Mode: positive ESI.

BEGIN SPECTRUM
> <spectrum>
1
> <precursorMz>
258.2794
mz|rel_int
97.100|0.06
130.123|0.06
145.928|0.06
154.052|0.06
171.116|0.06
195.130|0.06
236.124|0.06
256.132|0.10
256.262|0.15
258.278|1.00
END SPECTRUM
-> Tentative composition C16H36NO+. A better scan would help confirm this. tR 483 s.

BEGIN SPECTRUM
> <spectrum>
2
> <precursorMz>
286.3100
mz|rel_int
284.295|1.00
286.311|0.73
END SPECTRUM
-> Tentative composition C18H40NO+. tR 555 s.

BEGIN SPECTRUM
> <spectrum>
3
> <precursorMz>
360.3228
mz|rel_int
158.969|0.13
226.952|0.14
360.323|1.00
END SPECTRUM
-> Tentative composition C22H43NNaO+. This ion alone may not settle the call. tR 621 s.

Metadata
Species: Cyanobacteria
Mass spectrometer: maXis
Preparation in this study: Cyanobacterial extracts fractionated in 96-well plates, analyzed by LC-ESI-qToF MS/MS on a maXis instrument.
Sample metadata: method: LC-ESI-qToF MS/MS, maXis
Data set: Cyanobacteria
